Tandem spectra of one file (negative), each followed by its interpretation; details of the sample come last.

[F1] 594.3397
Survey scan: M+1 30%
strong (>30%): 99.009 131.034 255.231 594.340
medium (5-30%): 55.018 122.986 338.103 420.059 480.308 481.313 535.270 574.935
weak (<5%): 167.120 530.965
Likely the lipid PC 20:1;O2 (C28H54NO10P, [M-H]-). (p = 0.73). Retention 109 s. Collision energy 20.
Fragment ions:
99.009: C4H3O3-
131.034: C5H7O4-
255.231: C16H31O2-
480.308: C23H47NO7P-
594.340: C28H53NO10P- precursor

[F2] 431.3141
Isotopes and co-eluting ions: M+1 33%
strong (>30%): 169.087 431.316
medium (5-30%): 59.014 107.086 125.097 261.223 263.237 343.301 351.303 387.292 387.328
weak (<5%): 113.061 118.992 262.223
Ranked ion formulas (unconfirmed): C27H43O4-, score 0.58. Top candidate: [M-H]- of C27H44O4. If C27H43O4-: assigned ions: 387.328 C26H43O2-, 351.303 C26H39-, 343.301 C24H39O-, 263.237 C18H31O-, 261.223 C18H29O-, 169.087 C9H13O3-, 125.097 C8H13O-, 113.061 C6H9O2-, 107.086 C8H11-, 59.014 C2H3O2-. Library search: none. Retention 107 s. Collision energy 20.

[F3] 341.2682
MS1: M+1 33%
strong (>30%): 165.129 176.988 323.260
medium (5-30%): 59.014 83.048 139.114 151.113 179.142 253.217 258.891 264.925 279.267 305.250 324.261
Best ion formula, uncertain: C20H37O4-. Retention 103 s. Collision energy 20.

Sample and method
Study organism: Mesocricetus auratus
Instrument: Agilent 6545 QTOF
Sample: material: Brain; chromatography: Reversed phase; Agilent InfinityLab Poroshell 120 EC-C18 (100 x 3mm,2.7um)
Data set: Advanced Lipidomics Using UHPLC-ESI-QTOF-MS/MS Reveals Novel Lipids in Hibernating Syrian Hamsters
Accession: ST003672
